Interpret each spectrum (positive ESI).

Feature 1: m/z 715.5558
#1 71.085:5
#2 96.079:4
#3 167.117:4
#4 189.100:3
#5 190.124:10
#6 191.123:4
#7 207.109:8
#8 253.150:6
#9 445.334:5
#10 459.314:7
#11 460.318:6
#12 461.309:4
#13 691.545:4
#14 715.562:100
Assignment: By mass alone: 71.085 C5H11+. Formula: undetermined. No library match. tR 3.5 min.

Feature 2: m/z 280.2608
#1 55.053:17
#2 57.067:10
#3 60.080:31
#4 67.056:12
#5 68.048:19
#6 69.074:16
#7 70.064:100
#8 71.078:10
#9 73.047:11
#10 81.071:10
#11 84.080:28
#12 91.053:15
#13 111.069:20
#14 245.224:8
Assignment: By mass alone: 84.080 C5H10N+, 70.064 C4H8N+, 67.056 C5H7+, 60.080 C3H10N+, 55.053 C4H7+. Possible markers: 84.080 (lysine or pipecolate immonium), 70.064 (proline immonium). Tentative formulas, best first: C18H34NO+, score 0.48. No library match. tR 3.5 min.

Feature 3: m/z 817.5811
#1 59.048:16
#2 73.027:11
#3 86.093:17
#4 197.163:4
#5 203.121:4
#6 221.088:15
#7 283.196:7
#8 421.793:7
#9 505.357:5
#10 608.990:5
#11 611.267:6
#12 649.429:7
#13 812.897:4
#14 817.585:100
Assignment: By mass alone: 73.027 C3H5O2+, 59.048 C3H7O+. Formula: undetermined. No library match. tR 3.6 min.

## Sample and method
Organism: Antarctic bacteria
Acquired on: Agilent QTOF
Medium: YES
Treatment: untreated control
Project: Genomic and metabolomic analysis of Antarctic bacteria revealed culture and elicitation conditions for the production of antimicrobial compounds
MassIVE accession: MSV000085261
